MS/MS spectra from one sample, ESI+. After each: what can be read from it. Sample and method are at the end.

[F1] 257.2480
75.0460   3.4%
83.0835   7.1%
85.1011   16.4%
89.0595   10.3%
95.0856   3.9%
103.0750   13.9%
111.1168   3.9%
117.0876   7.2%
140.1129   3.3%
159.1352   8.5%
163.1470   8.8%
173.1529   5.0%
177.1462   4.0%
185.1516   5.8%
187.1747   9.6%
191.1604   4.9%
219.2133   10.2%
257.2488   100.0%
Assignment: The ion is C16H33O2+. RT 393 s.

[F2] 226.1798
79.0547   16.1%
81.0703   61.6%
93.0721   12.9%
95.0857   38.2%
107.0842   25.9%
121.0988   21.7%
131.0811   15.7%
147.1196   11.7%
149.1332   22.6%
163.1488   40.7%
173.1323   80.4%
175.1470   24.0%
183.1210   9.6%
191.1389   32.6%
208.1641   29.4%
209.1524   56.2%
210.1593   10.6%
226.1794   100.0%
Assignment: Neutral losses: NH3 to 209.1524. The ion is C13H24NO2+. This scan alone may not settle the call. (p = 0.98). RT 390 s.

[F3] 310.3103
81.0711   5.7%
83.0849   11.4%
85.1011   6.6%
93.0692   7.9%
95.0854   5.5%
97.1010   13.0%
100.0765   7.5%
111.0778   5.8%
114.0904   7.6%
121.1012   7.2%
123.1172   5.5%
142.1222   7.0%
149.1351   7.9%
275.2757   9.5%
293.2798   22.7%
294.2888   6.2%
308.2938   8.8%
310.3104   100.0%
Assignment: Fragment formulas: 121.1012 C9H13+, 114.0904 C6H12NO+, 100.0765 C5H10NO+, 97.1010 C7H13+, 93.0692 C7H9+, 83.0849 C6H11+. The ion is C20H40NO+. RT 405 s.

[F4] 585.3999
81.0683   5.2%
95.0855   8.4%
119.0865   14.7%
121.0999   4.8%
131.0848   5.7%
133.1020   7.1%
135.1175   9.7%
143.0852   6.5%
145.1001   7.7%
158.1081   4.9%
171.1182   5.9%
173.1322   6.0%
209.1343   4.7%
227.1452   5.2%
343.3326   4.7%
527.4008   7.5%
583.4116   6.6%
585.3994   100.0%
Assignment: Small ions: 143.0852 C11H11+, 135.1175 C10H15+, 95.0855 C7H11+. No confident formula. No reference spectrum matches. RT 392 s.

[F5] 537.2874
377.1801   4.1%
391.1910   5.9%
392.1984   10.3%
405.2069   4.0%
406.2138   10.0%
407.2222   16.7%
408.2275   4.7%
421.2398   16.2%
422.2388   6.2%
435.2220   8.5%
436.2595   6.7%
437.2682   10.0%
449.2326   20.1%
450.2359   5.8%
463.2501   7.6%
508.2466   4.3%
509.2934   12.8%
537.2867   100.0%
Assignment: Neutral losses: CO to 509.2934. Tentative composition C33H37N4O3+. This scan alone may not settle the call. (p = 0.72). RT 396 s.

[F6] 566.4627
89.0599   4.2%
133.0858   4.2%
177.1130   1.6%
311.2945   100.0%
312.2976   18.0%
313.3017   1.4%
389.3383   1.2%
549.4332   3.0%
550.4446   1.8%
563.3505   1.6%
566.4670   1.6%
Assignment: [M+NH4]+ of C30H60O8; probably CCCCCCCCCCCCCCCCCC(=O)OCCOCCOCCOCCOCCOCCO or a near isomer. Likely class: Fatty Acyls. (p = 0.72). RT 394 s.
Chance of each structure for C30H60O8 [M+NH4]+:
- CCCCCCCCCCCCCCCCCC(=O)OCCOCCOCCOCCOCCOCCO, p=0.72
- none of these, p=0.28

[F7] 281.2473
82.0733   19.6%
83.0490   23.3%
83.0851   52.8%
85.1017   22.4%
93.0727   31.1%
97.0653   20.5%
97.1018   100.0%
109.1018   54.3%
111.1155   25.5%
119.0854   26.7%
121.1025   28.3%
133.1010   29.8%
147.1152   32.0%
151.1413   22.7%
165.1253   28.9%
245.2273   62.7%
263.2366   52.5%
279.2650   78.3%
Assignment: Neutral losses: H2O to 263.2366, 2 H2O to 245.2273. The ion is C18H33O2+. RT 376 s.

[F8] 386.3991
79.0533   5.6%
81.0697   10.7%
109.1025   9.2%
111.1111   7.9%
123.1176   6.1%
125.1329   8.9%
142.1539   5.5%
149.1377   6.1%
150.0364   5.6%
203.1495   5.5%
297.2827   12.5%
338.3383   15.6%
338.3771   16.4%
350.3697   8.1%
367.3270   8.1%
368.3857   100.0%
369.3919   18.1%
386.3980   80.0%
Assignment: Fragments: 338.3771 C23H48N+, 125.1329 C9H17+, 123.1176 C9H15+, 81.0697 C6H9+. Tentative composition C24H52NO2+. RT 389 s.

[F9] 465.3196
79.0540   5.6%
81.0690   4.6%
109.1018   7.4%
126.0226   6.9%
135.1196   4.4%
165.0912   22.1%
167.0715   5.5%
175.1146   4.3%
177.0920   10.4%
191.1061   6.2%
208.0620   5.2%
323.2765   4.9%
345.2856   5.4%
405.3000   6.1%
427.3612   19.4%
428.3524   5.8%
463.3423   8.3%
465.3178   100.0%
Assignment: Neutral losses: C2H4O2 to 405.3000. Small ions: 109.1018 C8H13+, 79.0540 C6H7+. No confident formula. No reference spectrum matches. RT 388 s.

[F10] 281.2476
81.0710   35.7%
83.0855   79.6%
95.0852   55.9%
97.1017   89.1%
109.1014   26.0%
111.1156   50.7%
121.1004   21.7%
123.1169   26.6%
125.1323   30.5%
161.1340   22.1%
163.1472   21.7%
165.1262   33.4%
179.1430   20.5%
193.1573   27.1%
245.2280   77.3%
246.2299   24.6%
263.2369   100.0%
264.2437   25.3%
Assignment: Neutral losses: H2O to 263.2369. Ion C18H33O2+, likely [M+H]+ of C18H32O2; structure open. Likely class: Fatty Acyls. (p = 0.83). RT 370 s.

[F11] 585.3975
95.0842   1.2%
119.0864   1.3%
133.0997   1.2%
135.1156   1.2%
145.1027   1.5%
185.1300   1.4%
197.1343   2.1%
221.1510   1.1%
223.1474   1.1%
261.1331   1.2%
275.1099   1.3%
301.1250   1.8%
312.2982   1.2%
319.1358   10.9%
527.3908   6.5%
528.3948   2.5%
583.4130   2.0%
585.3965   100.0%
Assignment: Tentative composition C30H58NaO9+. (p = 0.63). RT 389 s.

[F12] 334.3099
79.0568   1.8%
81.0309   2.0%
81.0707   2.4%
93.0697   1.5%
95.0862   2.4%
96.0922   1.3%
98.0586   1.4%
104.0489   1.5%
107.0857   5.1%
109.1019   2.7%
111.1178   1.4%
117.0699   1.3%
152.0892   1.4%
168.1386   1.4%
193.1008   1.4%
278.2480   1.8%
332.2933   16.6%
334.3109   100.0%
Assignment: Neutral losses: C4H8 to 278.2480. The ion is C22H40NO+. RT 405 s.

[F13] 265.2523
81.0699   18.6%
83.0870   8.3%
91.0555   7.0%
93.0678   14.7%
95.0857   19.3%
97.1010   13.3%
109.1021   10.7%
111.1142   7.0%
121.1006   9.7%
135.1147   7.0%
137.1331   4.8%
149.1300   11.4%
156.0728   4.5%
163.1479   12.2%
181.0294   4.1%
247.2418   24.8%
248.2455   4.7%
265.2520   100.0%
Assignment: Neutral losses: H2O to 247.2418. The ion is C18H33O+. This scan alone may not settle the call. (p = 0.97). RT 402 s.

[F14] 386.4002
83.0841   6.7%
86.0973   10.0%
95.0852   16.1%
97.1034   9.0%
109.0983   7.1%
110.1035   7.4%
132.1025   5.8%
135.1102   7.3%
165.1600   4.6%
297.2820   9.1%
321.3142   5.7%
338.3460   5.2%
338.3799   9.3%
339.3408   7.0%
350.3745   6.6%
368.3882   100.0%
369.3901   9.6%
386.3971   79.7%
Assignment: Tentative composition C24H52NO2+. (p = 0.74). RT 386 s.

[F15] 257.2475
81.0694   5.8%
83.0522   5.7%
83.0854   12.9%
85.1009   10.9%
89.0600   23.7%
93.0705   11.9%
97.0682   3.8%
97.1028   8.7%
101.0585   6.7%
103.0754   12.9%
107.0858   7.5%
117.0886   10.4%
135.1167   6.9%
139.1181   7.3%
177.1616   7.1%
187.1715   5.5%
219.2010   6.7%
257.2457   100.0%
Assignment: Small ions: 103.0754 C5H11O2+, 89.0600 C4H9O2+, 83.0854 C6H11+. Candidate ion formulas, none certain: C16H33O2+, score 0.93. The first would be C16H32O2 as [M+H]+. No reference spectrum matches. RT 394 s.

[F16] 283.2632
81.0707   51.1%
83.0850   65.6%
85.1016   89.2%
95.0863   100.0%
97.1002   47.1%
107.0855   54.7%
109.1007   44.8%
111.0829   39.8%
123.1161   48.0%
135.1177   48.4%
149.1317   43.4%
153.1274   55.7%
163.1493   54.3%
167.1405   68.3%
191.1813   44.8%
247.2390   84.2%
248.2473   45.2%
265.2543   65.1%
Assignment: The ion is C18H35O2+. Possibly formed in the source. RT 404 s.

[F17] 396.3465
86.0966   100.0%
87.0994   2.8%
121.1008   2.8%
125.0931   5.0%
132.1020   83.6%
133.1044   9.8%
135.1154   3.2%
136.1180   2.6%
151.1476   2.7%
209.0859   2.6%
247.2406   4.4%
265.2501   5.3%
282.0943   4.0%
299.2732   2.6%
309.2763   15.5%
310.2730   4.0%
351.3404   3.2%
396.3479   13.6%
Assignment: [M+H]+ of FA 18:1 amide of leucine, C24H45NO3. This scan alone may not settle the call. (p = 0.92). RT 383 s.

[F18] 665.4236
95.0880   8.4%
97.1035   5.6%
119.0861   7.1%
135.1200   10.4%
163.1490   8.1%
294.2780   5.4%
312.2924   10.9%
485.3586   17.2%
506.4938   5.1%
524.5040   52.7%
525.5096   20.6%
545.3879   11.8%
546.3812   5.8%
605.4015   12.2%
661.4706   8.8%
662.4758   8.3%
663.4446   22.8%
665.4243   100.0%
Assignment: Neutral losses: C2H4O2 to 605.4015, C6H12O6 to 485.3586. Small ions: 119.0861 C9H11+. No confident formula. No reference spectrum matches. RT 386 s.

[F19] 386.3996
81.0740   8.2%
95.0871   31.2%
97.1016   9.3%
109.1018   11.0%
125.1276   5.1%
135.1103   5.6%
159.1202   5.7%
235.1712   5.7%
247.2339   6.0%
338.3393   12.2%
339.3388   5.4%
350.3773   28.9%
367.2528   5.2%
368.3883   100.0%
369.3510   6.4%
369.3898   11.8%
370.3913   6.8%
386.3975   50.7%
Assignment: Neutral losses: H2O to 368.3883. Ion C24H52NO2+, likely [M+H]+ of C24H51NO2; structure open. (p = 0.73). RT 387 s.

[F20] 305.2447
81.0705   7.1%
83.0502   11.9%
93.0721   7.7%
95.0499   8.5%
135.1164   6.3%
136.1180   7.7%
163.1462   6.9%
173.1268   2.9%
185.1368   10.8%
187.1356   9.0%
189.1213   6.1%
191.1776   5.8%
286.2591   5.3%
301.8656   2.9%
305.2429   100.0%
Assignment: Small ions: 81.0705 C6H9+. No confident formula. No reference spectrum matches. RT 401 s.

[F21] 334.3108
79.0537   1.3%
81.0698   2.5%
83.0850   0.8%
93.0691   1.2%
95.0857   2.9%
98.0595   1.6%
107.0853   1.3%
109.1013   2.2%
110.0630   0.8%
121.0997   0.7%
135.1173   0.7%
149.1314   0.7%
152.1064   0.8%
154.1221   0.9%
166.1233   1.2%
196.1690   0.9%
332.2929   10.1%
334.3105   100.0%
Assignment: Fragments: 109.1013 C8H13+, 98.0595 C5H8NO+, 95.0857 C7H11+, 81.0698 C6H9+. The ion is C22H40NO+. (p = 1.00). RT 399 s.

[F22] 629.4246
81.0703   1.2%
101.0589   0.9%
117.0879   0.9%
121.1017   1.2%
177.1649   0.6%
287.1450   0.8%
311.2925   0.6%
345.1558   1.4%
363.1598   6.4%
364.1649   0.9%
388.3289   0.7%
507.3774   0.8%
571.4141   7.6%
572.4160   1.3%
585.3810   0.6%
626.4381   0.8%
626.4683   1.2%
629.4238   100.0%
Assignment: Tentative composition C32H62NaO10+. This scan alone may not settle the call. RT 385 s.

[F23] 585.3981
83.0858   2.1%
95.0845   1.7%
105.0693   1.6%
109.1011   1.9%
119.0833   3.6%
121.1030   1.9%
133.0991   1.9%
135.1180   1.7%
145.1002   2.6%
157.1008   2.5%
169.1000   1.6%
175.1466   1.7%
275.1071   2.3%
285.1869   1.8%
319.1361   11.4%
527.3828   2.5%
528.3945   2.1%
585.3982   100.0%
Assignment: [M+Na]+ of C30H58O9; a weak lead is CCCCCCCCCCCCCCCCCC(=O)OCCOCCOCCOCCOCCOCC(=O)O or something close to it. This scan alone may not settle the call. (p = 0.65). RT 391 s.
Chance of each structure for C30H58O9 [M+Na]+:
- CCCCCCCCCCCCCCCCCC(=O)OCCOCCOCCOCCOCCOCC(=O)O, p=0.65
- none of these, p=0.35

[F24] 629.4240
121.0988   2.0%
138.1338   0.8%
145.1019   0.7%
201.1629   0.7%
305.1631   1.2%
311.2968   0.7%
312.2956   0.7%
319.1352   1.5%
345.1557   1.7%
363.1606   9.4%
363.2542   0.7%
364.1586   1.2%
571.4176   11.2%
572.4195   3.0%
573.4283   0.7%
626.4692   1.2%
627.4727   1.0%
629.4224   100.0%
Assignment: Ion C32H62NaO10+, likely [M+Na]+ of C32H62O10; structure open. This scan alone may not settle the call. (p = 0.75). RT 383 s.
Chance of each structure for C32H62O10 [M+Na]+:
- polysorbate 60, CCCCCCCCCCCCCCCCCC(=O)OCCOCC(OCCO)C1OCC(OCCO)C1OCCO, p=0.35
- CCCCCCCCC=CCCCCCCCC(O)OCCOCC(OCCO)C1OCC(OCCO)C1OCCO, p=0.08
- CCCCCCCCCCCCCCCCCC(=O)OCCOCCOCCOCCOCCOCCOCC(=O)O, p=0.04
- none of these, p=0.53

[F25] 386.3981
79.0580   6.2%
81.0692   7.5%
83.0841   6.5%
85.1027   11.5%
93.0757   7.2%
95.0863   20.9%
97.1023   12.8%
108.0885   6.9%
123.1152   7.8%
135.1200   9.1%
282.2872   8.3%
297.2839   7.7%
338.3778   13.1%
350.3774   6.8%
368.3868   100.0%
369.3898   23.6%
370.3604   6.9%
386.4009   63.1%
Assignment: Neutral losses: H2O to 368.3868. Tentative composition C24H52NO2+. RT 384 s.

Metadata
Organism: Homo sapiens
MS platform: maXis
Material: feces (swab extract)
Extract: 90% ethanol
Dataset: AMG 500 09202016
MassIVE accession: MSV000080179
